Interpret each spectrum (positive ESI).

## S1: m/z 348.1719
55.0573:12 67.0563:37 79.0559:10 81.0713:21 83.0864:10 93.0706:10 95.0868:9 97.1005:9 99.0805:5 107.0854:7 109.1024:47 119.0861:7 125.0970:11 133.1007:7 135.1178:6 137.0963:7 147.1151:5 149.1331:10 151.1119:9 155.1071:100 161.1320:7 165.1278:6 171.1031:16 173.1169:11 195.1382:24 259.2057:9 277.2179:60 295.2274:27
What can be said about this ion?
Fragments with one fitting formula: 149.1331 C11H17+, 135.1178 C10H15+, 125.0970 C8H13O+, 119.0861 C9H11+, 109.1024 C8H13+, 107.0854 C8H11+, 97.1005 C7H13+, 95.0868 C7H11+, 93.0706 C7H9+, 83.0864 C6H11+. RT 20.5 min.

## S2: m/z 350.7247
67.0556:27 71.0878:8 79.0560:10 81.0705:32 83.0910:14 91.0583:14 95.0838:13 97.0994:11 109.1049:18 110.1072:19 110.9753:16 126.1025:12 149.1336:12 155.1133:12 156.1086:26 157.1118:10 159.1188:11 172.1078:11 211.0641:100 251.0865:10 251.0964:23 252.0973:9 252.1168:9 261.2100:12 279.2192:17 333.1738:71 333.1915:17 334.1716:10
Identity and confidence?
Fragments with one fitting formula: 149.1336 C11H17+, 81.0705 C6H9+. RT 20.5 min.

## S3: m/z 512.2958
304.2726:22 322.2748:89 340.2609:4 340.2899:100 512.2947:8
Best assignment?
Formula candidates: C25H42N3O8+ 0.13. RT 20.5 min.

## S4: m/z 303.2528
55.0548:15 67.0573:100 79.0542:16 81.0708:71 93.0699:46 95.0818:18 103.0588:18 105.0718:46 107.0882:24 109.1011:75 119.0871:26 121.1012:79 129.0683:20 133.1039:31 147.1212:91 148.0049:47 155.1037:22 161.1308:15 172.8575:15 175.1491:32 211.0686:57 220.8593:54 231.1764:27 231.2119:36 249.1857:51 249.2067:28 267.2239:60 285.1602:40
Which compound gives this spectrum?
Ion formula probably C17H35O4+. Some main peaks are unassigned, so the spectrum may be mixed. RT 20.5 min.

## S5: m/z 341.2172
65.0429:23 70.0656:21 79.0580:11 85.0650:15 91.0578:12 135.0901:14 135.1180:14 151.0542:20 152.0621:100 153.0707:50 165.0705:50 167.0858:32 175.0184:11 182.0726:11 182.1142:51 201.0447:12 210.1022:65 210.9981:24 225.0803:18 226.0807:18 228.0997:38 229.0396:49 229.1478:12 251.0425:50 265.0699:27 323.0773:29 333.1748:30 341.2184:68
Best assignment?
Fragments with one fitting formula: 135.1180 C10H15+, 70.0656 C4H8N+. Commonly read as 70.0656 (proline immonium), though other structures fit. RT 20.5 min.

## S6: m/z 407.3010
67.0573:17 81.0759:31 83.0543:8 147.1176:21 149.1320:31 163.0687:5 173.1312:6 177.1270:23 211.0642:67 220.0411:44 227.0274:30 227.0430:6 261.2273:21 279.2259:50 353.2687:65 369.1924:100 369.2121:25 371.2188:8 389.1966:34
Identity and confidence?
Composition C21H43O7+; not identified further. This scan alone may not settle the call. RT 20.5 min.

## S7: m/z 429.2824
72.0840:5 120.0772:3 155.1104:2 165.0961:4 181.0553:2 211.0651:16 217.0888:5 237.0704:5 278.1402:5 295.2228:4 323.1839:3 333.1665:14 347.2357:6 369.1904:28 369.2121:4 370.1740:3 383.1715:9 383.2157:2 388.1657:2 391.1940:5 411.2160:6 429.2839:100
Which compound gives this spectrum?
Composition C21H42NaO7+; not identified further. This ion alone may not settle the call. RT 20.5 min.

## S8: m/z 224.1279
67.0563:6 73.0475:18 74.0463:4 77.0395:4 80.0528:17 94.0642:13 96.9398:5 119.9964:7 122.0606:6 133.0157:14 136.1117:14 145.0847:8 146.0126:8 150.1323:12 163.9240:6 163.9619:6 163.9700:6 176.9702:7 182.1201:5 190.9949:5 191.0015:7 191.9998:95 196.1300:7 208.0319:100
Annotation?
Composition C12H18NO3+; not identified further. This scan alone may not settle the call. Some main peaks are unassigned, so the spectrum may be mixed. RT 20.5 min.

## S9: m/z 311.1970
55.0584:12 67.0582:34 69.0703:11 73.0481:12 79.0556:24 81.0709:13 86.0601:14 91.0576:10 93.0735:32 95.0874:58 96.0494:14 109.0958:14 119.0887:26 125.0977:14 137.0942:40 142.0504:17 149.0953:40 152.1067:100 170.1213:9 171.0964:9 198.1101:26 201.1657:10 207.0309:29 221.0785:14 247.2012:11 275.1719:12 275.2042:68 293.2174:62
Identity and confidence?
Fragments with one fitting formula: 142.0504 C6H8NO3+, 86.0601 C4H8NO+, 81.0709 C6H9+, 69.0703 C5H9+. RT 20.6 min.

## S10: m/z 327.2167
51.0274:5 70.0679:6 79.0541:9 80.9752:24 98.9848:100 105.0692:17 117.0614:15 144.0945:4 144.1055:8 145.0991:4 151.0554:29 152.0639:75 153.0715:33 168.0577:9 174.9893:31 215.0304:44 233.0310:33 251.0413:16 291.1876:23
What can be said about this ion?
Ion formula probably C18H31O5+. The call may need more than this one scan. Some main peaks are unassigned, so the spectrum may be mixed. RT 20.6 min.

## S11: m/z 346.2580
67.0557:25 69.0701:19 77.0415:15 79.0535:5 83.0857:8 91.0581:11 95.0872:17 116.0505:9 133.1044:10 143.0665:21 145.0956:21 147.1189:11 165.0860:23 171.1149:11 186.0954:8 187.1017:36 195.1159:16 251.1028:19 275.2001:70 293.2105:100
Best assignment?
Ion formula probably C18H36NO5+. Some main peaks are unassigned, so the spectrum may be mixed. RT 20.6 min.

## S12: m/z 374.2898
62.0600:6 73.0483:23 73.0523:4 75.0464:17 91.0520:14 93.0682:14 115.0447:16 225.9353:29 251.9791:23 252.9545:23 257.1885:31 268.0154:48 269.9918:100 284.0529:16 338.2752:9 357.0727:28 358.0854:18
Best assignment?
Ion formula probably C20H40NO5+. Some main peaks are unassigned, so the spectrum may be mixed. RT 20.6 min.

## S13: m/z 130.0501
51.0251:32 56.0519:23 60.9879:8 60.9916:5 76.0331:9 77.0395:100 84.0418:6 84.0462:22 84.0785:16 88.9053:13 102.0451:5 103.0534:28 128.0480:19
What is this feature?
Composition C5H8NO3+; not identified further. Some main peaks are unassigned, so the spectrum may be mixed. RT 20.6 min.

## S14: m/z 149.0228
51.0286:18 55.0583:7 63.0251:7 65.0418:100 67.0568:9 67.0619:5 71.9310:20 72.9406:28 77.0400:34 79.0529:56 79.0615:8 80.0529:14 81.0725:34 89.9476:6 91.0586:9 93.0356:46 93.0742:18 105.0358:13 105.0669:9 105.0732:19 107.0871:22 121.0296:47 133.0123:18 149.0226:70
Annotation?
Composition C8H5O3+; not identified further. Some main peaks are unassigned, so the spectrum may be mixed. RT 20.6 min.

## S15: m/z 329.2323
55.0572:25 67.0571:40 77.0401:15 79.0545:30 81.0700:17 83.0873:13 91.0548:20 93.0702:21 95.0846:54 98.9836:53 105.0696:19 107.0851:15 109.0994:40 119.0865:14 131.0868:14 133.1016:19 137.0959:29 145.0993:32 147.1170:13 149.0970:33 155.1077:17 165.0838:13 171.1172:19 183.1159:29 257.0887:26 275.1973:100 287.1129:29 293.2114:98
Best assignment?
C18H33O5+; most likely C18H32O5 as [M+H]+. No structure assigned. RT 20.6 min.

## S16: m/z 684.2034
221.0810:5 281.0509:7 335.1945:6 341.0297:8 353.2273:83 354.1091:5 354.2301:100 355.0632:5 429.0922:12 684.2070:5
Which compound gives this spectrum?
Reads as siloxane background ion. This scan alone may not settle the call. Estimated probability 0.93. RT 20.6 min.

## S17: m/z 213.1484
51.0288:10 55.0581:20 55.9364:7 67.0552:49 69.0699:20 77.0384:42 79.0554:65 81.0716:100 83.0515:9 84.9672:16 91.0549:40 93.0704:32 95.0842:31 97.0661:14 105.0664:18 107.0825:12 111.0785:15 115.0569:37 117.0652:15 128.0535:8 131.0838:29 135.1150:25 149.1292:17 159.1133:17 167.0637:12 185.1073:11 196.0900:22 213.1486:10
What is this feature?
Composition C12H21O3+; not identified further. This ion alone may not settle the call. Some main peaks are unassigned, so the spectrum may be mixed. RT 20.6 min.

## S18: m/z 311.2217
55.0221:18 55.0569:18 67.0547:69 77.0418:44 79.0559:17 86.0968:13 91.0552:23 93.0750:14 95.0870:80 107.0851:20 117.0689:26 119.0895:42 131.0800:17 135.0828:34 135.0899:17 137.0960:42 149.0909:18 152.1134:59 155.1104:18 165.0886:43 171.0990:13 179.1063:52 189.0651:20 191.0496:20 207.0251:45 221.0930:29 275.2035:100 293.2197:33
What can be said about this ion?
Fragments with one fitting formula: 91.0552 C7H7+, 86.0968 C5H12N+, 67.0547 C5H7+. Commonly read as 91.0552 (benzyl or tropylium), though other structures fit. RT 20.6 min.

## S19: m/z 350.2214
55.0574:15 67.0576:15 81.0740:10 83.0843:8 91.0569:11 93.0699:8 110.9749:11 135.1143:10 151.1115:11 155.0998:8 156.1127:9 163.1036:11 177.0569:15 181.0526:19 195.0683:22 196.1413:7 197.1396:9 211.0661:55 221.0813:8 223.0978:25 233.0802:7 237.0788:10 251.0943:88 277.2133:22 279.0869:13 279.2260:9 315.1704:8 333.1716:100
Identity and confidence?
Fragments with one fitting formula: 93.0699 C7H9+. RT 20.6 min.

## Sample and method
Source given for the study: vinegar
Instrument: Agilent 5977B,  TripleTOF5600
Material: commercial vinegar
Data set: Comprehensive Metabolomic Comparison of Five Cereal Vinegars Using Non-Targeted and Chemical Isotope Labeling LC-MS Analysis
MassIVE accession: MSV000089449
